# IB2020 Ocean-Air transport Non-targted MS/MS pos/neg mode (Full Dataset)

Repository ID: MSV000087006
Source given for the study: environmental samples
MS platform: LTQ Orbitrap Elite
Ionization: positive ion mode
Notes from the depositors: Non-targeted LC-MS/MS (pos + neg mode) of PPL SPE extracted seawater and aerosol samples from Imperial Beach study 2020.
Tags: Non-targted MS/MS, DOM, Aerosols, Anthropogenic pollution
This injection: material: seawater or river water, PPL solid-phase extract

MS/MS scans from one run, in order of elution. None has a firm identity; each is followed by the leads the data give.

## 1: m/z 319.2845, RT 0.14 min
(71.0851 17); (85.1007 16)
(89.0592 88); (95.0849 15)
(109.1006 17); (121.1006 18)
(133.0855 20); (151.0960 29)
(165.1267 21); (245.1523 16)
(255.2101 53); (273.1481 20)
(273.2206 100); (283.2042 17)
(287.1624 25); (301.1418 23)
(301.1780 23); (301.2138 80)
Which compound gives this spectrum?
The ion is C18H39O4+.

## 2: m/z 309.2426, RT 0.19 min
(81.0693 8) <C6H9+>; (95.0851 11) <C7H11+>
(107.0851 9) <C8H11+>; (121.1008 13) <C9H13+>
(133.1006 10) <C10H13+>; (135.1163 12) <C10H15+>
(137.0957 9) <C9H13O+>; (145.1008 8) <C11H13+>
(147.1162 10) <C11H15+>; (149.1323 9) <C11H17+>
(151.1113 14) <C10H15O+>; (161.1320 9) <C12H17+>
(165.1270 11) <C11H17O+>; (179.1427 9) <C12H19O+>
(249.2207 12) <C17H29O+ (C2H4O2 lost)>; (259.2051 15) <C18H27O+ (CH6O2 lost)>
(277.2155 100) <C18H29O2+ (CH4O lost)>; (291.1971 8)
Best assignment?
Tentatively the lipid FA 18:3;O methyl ester (C19H32O3, [M+H]+).

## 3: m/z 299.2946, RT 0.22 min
(57.0696 5) <C4H9+>; (69.0695 5) <C5H9+>
(71.0852 8) <C5H11+>; (83.0852 7) <C6H11+>
(85.1008 8) <C6H13+>; (95.0851 4) <C7H11+>
(97.0644 3) <C6H9O+>; (97.1007 7) <C7H13+>
(103.0749 15) <C5H11O2+>; (111.0800 3) <C7H11O+>
(117.0906 10) <C6H13O2+>; (121.1008 4) <C9H13+>
(125.0958 3) <C8H13O+>; (131.1063 4) <C7H15O2+>
(135.1165 5) <C10H15+>; (139.1115 4) <C9H15O+>
(149.1322 4) <C11H17+>; (299.2940 100) <precursor>
What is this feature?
[M+H]+ of C19H38O2; a weak lead is Methyl stearate, CCCCCCCCCCCCCCCCCC(=O)OC or something close to it. Class: Fatty Acyls.
Structure candidates for C19H38O2 [M+H]+, most likely first: Methyl stearate, CCCCCCCCCCCCCCCCCC(=O)OC (0.67) | other (0.33)

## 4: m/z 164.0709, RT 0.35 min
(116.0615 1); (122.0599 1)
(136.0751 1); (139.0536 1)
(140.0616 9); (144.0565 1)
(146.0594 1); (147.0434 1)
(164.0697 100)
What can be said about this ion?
Ion formula probably C9H10NO2+.

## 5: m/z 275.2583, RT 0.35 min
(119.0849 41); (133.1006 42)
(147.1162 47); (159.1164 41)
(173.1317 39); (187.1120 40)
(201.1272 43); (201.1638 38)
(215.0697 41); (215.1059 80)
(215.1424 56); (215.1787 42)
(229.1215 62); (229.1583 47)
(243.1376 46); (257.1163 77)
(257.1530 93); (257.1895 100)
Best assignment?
No formula scored well. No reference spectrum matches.

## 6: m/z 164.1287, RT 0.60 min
(102.0909 1) <C5H12NO+ (C2H6O2 lost)>; (120.1016 3) <C5H14NO2+ (C2H4O lost)>
(136.0753 1); (140.0617 1)
(164.1277 100) <precursor>
What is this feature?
[M]+ of C7H18NO3, probably tris(2-hydroxyethyl)-methylazanium, C[N+](CCO)(CCO)CCO. Class: Organonitrogen compounds.
Structure candidates for C7H18NO3 [M]+, most likely first: tris(2-hydroxyethyl)-methylazanium, C[N+](CCO)(CCO)CCO (0.77) | other (0.23)

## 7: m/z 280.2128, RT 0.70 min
(128.1064 2) <C7H14NO+>; (146.1174 1)
(160.1333 1) <C8H18NO2+>; (186.1488 1)
(204.1588 29) <C10H22NO3+ (C3H8O2 lost)>; (252.0466 2)
(262.2008 13) <C13H28NO4+ (H2O lost)>; (270.0587 1)
(280.2115 100) <precursor>
Annotation?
C13H30NO5+; most likely C13H29NO5 as [M+H]+. No structure assigned.

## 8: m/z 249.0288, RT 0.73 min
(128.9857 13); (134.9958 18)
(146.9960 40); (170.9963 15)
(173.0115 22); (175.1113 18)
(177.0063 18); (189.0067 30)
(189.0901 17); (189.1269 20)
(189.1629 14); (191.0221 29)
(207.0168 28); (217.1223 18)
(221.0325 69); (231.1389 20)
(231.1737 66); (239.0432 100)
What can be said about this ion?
Precursor loses CO to 221.0325, C2H2O to 207.0168, C2H4O2 to 189.0067. No formula scored well. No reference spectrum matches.

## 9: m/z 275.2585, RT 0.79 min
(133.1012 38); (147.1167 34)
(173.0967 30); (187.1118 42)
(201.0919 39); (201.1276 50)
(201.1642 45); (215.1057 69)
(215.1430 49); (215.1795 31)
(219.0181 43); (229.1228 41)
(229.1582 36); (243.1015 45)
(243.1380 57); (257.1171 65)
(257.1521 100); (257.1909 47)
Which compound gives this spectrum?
No formula scored well. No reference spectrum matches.

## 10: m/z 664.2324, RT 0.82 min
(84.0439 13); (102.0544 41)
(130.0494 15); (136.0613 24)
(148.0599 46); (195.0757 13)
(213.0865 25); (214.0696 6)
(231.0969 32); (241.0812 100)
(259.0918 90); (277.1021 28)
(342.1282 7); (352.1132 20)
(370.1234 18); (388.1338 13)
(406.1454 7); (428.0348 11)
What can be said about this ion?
By mass alone: 148.0599 C5H10NO4+, 136.0613 C5H6N5+, 130.0494 C5H8NO3+, 102.0544 C4H8NO2+, 84.0439 C4H6NO+. No formula scored well. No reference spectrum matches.

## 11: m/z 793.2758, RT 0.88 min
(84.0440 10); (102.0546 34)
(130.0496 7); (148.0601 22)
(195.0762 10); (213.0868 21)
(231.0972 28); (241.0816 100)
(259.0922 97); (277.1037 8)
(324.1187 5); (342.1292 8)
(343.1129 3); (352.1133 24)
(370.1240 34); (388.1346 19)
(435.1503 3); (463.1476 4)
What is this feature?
By mass alone: 148.0601 C5H10NO4+, 130.0496 C5H8NO3+, 102.0546 C4H8NO2+, 84.0440 C4H6NO+. No formula scored well. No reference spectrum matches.

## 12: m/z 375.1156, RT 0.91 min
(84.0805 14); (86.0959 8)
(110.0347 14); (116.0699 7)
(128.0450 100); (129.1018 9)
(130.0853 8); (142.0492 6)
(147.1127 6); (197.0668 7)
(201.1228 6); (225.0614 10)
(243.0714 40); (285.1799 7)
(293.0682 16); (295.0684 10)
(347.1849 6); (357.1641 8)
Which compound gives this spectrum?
Precursor loses C5H8O4 to 243.0714. By mass alone: 147.1127 C6H15N2O2+, 142.0492 C6H8NO3+, 130.0853 C6H12NO2+, 129.1018 C6H13N2O+, 116.0699 C5H10NO2+, 110.0347 C4H4N3O+, 86.0959 C5H12N+, 84.0805 C5H10N+. Ranked ion formulas (unconfirmed): C13H19N4O9+ (75% of fragment height). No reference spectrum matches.

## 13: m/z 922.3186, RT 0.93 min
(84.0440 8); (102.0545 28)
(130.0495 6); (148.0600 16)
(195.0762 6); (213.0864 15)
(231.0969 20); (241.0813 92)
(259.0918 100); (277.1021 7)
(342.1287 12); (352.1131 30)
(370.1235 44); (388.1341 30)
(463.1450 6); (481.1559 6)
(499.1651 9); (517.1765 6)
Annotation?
By mass alone: 148.0600 C5H10NO4+, 130.0495 C5H8NO3+, 102.0545 C4H8NO2+, 84.0440 C4H6NO+. No formula scored well. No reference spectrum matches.

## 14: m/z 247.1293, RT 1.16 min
(72.0804 42) <C4H10N+ valine immonium>; (84.0440 14) <C4H6NO+>
(118.0858 100) <C5H12NO2+ from *NC(C(=O)O)C(C)C>; (130.0495 26) <C5H8NO3+ from *C(=O)CCC(N)C(=O)O>
(184.0965 37) <C9H14NO3+ (CH5NO2 lost)>; (229.0650 4)
(229.1182 4); (230.1019 39) <C10H16NO5+ (NH3 lost)>
(247.1284 19) <precursor>
Identity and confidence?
[M+H]+ of C10H18N2O5, probably gamma-glutamylvaline, CC(C)C(NC(=O)CCC(N)C(=O)O)C(=O)O. Class: Carboxylic acids and derivatives.
Structure candidates for C10H18N2O5 [M+H]+, most likely first: gamma-glutamylvaline, CC(C)C(NC(=O)CCC(N)C(=O)O)C(=O)O (0.70) | 2-amino-5-[[(1S)-1-carboxybutyl]amino]-5-oxopentanoic acid, CCCC(NC(=O)CCC(N)C(=O)O)C(=O)O (0.08) | other (0.22)

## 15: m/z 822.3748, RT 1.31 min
(126.0544 7) <C6H8NO2+>; (128.0702 11) <C6H10NO2+>
(138.0545 12) <C7H8NO2+>; (173.0915 98) <C7H13N2O3+>
(186.0754 7) <C8H12NO4+>; (239.1020 30) <C11H15N2O4+>
(244.1284 11) <C10H18N3O4+>; (284.1231 12) <C12H18N3O5+>
(301.1385 16) <C13H21N2O6+>; (302.1338 100) <C12H20N3O6+>
(328.1494 11) <C14H22N3O6+>; (329.1332 10) <C14H21N2O7+>
(333.1759 31) <C13H25N4O6+>; (373.1708 26) <C15H25N4O7+>
(445.1918 20) <C18H29N4O9+>; (462.2179 9) <C18H32N5O9+>
(498.2180 8) <C21H32N5O9+>; (516.2280 32)
What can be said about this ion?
Ion formula probably C33H56N7O17+.

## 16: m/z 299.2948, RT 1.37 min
(57.0695 4) <C4H9+>; (69.0694 4) <C5H9+>
(71.0851 7) <C5H11+>; (83.0849 5) <C6H11+>
(85.1007 6) <C6H13+>; (95.0852 3) <C7H11+>
(97.1006 5) <C7H13+>; (103.0748 12) <C5H11O2+>
(111.0798 3) <C7H11O+>; (117.0904 8) <C6H13O2+>
(121.1006 3) <C9H13+>; (125.0957 4) <C8H13O+>
(131.1060 3) <C7H15O2+>; (135.1163 5) <C10H15+>
(139.1113 4) <C9H15O+>; (149.1321 3) <C11H17+>
(153.1268 3) <C10H17O+>; (299.2935 100) <precursor>
Annotation?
[M+H]+ of C19H38O2; a weak lead is Methyl stearate, CCCCCCCCCCCCCCCCCC(=O)OC or something close to it. Class: Fatty Acyls.
Structure candidates for C19H38O2 [M+H]+, most likely first: Methyl stearate, CCCCCCCCCCCCCCCCCC(=O)OC (0.27) | other (0.73)

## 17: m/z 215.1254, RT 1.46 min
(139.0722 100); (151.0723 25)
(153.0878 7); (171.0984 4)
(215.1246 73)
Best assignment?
[M+H]+ of C7H14N6O2; a weak lead is 2-N,4-N-bis(methoxymethyl)-1,3,5-triazine-2,4,6-triamine, COCNc1nc(N)nc(NCOC)n1 or something close to it.
Structure candidates for C7H14N6O2 [M+H]+, most likely first: 2-N,2-N-bis(methoxymethyl)-1,3,5-triazine-2,4,6-triamine, COCN(COC)c1nc(N)nc(N)n1 (0.30) | 2-N,4-N-bis(methoxymethyl)-1,3,5-triazine-2,4,6-triamine, COCNc1nc(N)nc(NCOC)n1 (0.30) | other (0.40)

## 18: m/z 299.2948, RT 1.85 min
(57.0696 4) <C4H9+>; (69.0694 4) <C5H9+>
(71.0851 7) <C5H11+>; (83.0850 5) <C6H11+>
(85.1006 5) <C6H13+>; (95.0848 3) <C7H11+>
(97.1006 7) <C7H13+>; (103.0749 14) <C5H11O2+>
(111.0802 4) <C7H11O+>; (117.0906 8) <C6H13O2+>
(125.0955 3) <C8H13O+>; (135.1157 4) <C10H15+>
(139.1113 4) <C9H15O+>; (149.1322 4) <C11H17+>
(253.1539 6); (281.1126 4)
(281.1512 6); (299.2935 100) <precursor>
Best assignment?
[M+H]+ of C19H38O2; a weak lead is Methyl stearate, CCCCCCCCCCCCCCCCCC(=O)OC or something close to it. Class: Fatty Acyls.
Structure candidates for C19H38O2 [M+H]+, most likely first: Methyl stearate, CCCCCCCCCCCCCCCCCC(=O)OC (0.26) | other (0.74)

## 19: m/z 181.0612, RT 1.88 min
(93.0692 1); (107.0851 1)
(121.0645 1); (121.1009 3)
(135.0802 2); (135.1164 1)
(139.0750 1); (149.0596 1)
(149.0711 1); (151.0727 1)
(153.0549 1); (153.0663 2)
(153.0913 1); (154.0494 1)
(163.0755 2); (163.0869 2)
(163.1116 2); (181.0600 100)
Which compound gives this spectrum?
Precursor loses HCN to 154.0494, CO to 153.0663. By mass alone: 154.0494 C7H8NO3+, 93.0692 C7H9+. No formula scored well. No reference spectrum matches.

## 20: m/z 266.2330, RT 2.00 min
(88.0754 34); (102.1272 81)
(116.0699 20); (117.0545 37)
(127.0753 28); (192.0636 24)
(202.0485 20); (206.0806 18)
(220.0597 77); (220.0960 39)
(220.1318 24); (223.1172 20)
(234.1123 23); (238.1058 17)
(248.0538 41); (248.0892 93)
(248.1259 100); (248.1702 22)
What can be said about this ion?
Ion formula probably C13H32NO4+. This spectrum alone may not be enough to confirm it.

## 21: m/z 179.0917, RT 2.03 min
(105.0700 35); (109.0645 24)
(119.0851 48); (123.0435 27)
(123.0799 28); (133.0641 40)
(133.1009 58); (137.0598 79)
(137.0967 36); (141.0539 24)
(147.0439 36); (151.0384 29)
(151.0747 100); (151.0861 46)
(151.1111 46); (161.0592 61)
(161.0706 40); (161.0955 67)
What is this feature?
By mass alone: 151.0861 C8H11N2O+, 151.0747 C9H11O2+, 123.0799 C8H11O+, 123.0435 C7H7O2+, 119.0851 C9H11+. No formula scored well. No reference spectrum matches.

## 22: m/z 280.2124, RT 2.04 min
(102.1273 20) <C6H16N+>; (128.1067 8) <C7H14NO+>
(146.1171 4) <C7H16NO2+>; (204.1589 54) <C10H22NO3+ (C3H8O2 lost)>
(234.0728 2); (234.1103 2)
(262.0699 4); (262.1058 5)
(262.1442 4); (280.2114 100) <precursor>
Annotation?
C13H30NO5+; most likely C13H29NO5 as [M+H]+. No structure assigned. A better scan would help confirm this.

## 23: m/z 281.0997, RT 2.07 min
(120.0651 10) <C4H10NO3+>; (136.0614 100) <C5H6N5+>
(162.0407 77) <C6H4N5O+>
What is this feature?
[M+H]+ of C10H12N6O4; best candidate, uncertain: 3-hydroxy-2-(7H-purin-6-ylcarbamoylamino)butanoic acid, CC(O)C(NC(=O)Nc1ncnc2nc[nH]c12)C(=O)O.
Structure candidates for C10H12N6O4 [M+H]+, most likely first: 3-hydroxy-2-(7H-purin-6-ylcarbamoylamino)butanoic acid, CC(O)C(NC(=O)Nc1ncnc2nc[nH]c12)C(=O)O (0.66) | other (0.34)

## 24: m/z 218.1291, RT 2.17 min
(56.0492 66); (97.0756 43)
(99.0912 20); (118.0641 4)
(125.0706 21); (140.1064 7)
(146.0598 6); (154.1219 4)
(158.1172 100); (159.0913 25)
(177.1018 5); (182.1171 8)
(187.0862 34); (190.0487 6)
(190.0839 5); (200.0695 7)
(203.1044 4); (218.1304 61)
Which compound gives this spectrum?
Precursor loses CH5N to 187.0862. By mass alone: 159.0913 C10H11N2+, 140.1064 C8H14NO+, 125.0706 C6H9N2O+, 99.0912 C5H11N2+, 97.0756 C5H9N2+, 56.0492 C3H6N+. No formula scored well. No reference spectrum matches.

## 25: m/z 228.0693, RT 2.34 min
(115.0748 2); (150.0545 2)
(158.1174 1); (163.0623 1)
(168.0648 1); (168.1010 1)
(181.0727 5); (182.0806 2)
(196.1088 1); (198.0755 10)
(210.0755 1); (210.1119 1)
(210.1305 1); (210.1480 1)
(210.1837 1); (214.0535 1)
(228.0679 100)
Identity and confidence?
By mass alone: 168.0648 C8H10NO3+, 115.0748 C6H11O2+. No formula scored well. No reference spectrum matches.
